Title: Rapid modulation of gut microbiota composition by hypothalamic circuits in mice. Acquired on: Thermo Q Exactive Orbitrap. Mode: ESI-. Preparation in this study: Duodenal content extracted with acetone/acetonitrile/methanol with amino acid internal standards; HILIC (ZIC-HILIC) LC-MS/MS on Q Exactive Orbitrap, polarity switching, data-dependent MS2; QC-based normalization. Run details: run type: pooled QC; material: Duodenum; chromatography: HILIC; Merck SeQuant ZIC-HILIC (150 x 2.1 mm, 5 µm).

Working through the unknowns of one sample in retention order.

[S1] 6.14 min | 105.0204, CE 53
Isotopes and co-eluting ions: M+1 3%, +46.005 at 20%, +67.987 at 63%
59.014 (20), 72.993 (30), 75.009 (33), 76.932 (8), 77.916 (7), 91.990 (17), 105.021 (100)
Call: Neutral losses: CH2O to 75.009, CH4O to 72.993. Small ions: 75.009 C2H3O3-, 72.993 C2HO3-, 59.014 C2H3O2-.

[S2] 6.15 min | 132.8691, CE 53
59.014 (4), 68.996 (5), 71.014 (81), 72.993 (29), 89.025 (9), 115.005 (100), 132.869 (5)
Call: No confident match or formula. The spectrum may be mixed.

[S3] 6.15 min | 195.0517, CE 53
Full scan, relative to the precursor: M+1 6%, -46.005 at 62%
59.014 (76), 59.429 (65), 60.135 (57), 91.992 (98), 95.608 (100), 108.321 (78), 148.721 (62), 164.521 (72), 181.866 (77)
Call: Best ion formula, uncertain: C6H11O7-. This scan alone may not settle the call. Some main peaks are unassigned, so the spectrum may be mixed.

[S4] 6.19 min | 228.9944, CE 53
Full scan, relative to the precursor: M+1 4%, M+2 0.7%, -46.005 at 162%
68.996 (100, CF3-), 112.987 (30), 182.990 (8, C3HF6O2- (CH2O2 lost))
Call: Best ion formula, uncertain: C4H3F6O4-.

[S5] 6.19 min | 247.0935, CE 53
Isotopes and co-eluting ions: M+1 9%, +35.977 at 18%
59.076 (27), 69.018 (25), 74.025 (76, C2H4NO2-), 87.057 (100, C3H7N2O-), 91.989 (78), 99.057 (79, C4H7N2O-)
Call: Ion C9H15N2O6-, likely [M-H]- of C9H16N2O6; structure open. Likely class: Carboxylic acids and derivatives.

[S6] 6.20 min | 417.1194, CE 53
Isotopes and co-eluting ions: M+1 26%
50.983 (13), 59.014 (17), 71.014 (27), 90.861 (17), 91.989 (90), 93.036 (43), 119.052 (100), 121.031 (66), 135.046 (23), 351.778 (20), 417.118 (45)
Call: Composition C21H21O9-; not identified further. This scan alone may not settle the call.

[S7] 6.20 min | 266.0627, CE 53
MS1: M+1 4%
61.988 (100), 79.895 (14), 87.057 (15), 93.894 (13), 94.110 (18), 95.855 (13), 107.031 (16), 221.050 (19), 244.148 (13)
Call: Ranked ion formulas (unconfirmed): C7H12N3O8- (score 0.52, explains 34%). Small ions: 87.057 C3H7N2O-.

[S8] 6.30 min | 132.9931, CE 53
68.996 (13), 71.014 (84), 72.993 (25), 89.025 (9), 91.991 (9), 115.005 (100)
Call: Small ions: 71.014 C3H3O2-. The spectrum may be mixed.

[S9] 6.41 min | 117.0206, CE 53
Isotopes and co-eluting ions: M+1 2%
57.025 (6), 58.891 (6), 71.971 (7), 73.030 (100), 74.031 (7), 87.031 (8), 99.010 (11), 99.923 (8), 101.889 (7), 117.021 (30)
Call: Neutral losses: H2O to 99.010, CO2 to 73.030. Small ions: 73.030 C3H5O2-.

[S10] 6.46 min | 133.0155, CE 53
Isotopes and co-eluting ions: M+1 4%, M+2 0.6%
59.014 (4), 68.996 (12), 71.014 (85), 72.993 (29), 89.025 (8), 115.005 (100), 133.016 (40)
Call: Best ion formula, uncertain: C5HN4O-. This scan alone may not settle the call.

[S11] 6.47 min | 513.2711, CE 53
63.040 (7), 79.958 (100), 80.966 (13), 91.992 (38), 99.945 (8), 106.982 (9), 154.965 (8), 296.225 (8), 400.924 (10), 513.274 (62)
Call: Ion C26H42NO7S-, likely [M-H]- of C26H43NO7S; structure open. What was isolated is the M+1 isotope of that ion.

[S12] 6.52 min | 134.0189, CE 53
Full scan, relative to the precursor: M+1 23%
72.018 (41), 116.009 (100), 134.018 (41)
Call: Best ion formula, uncertain: C5HN4O-. What was isolated is the M+1 isotope of that ion.

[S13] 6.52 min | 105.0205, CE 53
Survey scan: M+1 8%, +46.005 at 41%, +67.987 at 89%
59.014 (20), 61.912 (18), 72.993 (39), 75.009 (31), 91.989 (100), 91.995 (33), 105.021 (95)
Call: Neutral losses: CH2O to 75.009, CH4O to 72.993. Small ions: 75.009 C2H3O3-, 72.993 C2HO3-, 59.014 C2H3O2-.

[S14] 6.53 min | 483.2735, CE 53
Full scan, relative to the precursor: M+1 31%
56.010 (9), 78.959 (100, O3P-), 91.992 (20), 152.998 (15), 255.233 (28, C16H31O2-), 335.860 (15), 383.367 (14), 483.274 (42, C22H44O9P- (precursor))
Call: Tentatively the lipid LPG 16:0 (C22H45O9P, [M-H]-). This scan alone may not settle the call.

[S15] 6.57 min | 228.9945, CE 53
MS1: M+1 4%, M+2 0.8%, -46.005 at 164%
68.996 (100, CF3-), 112.987 (26), 182.990 (7, C3HF6O2- (CH2O2 lost))
Call: Best ion formula, uncertain: C4H3F6O4-.

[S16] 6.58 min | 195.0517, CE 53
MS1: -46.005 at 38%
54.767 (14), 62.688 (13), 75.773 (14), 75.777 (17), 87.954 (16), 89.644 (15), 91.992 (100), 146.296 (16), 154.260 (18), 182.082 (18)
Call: Best ion formula, uncertain: C6H11O7-. This scan alone may not settle the call. Some main peaks are unassigned, so the spectrum may be mixed.

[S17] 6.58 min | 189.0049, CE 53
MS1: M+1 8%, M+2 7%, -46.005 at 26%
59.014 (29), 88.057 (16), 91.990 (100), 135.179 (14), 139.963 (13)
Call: Ranked ion formulas (unconfirmed): C7H9O2S2- (score 0.81, explains 57%). Small ions: 59.014 C2H3O2-.

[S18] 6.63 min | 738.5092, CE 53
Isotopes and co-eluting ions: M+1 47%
57.995 (6), 62.964 (9), 78.959 (100, O3P-), 91.989 (33), 91.995 (16), 143.013 (8), 255.235 (12), 711.050 (10), 738.513 (43, C41H73NO8P- (precursor))
Call: Best ion formula, uncertain: C41H73NO8P-. This scan alone may not settle the call.

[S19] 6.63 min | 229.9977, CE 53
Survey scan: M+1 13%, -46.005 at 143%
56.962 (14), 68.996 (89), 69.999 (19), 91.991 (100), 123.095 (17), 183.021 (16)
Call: Best ion formula, uncertain: C4H3F6O4-. What was isolated is the M+1 isotope of that ion.

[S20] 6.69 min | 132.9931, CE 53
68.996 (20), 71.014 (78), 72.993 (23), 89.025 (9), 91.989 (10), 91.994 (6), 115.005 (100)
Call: Small ions: 71.014 C3H3O2-. The spectrum may be mixed.

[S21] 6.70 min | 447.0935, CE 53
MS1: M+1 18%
63.024 (20, C5H3-), 65.003 (31, C4HO-), 83.015 (22, C4H3O2-), 86.893 (19), 91.991 (100), 164.807 (21), 165.020 (31, C8H5O4-), 177.916 (23), 341.157 (23)
Call: Ion C21H19O11-, likely [M-H]- of C21H20O11; structure open. This scan alone may not settle the call.
Possible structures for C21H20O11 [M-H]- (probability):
Naringenin 4'-O-glucuronide, O=C1CC(c2ccc(OC3OC(C(=O)O)C(O)C(O)C3O)cc2)Oc2cc(O)cc(O)c21, p=0.16
none of these, p=0.84

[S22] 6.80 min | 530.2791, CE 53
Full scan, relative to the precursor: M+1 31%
79.958 (100), 80.966 (18, HO3S-), 83.047 (8), 91.992 (54), 122.977 (10), 476.211 (11), 530.278 (100, C26H44NO8S- (precursor))
Call: Ion C26H44NO8S-, likely [M-H]- of C26H45NO8S; structure open. Likely class: Steroids and steroid derivatives. This scan alone may not settle the call.

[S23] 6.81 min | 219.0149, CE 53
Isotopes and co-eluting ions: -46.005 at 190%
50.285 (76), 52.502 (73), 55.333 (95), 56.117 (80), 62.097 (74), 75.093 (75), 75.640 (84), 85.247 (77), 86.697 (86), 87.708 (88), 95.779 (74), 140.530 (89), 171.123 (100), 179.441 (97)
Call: Best ion formula, uncertain: C7H7O8-. This ion alone may not settle the call. Some main peaks are unassigned, so the spectrum may be mixed.

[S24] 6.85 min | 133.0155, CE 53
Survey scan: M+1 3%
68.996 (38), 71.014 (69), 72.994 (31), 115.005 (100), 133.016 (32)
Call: Best ion formula, uncertain: C5HN4O-. This scan alone may not settle the call.

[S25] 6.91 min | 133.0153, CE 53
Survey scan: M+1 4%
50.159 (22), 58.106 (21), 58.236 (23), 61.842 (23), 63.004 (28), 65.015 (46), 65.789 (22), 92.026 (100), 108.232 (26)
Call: Best ion formula, uncertain: C5HN4O-. This scan alone may not settle the call. Some main peaks are unassigned, so the spectrum may be mixed.

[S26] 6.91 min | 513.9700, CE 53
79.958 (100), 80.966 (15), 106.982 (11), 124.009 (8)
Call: Reads as inorganic or metal-containing ion. The spectrum may be mixed.

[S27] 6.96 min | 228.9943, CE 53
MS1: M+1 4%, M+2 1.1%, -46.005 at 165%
68.996 (100, CF3-), 112.987 (27), 182.990 (7, C3HF6O2- (CH2O2 lost))
Call: Best ion formula, uncertain: C4H3F6O4-.

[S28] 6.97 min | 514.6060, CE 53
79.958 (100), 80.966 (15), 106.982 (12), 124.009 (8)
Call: Reads as inorganic or metal-containing ion. The spectrum may be mixed.

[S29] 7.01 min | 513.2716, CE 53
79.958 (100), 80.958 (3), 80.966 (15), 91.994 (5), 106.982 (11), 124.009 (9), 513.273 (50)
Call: Best ion formula, uncertain: C26H42NO7S-. What was isolated is the M+1 isotope of that ion.
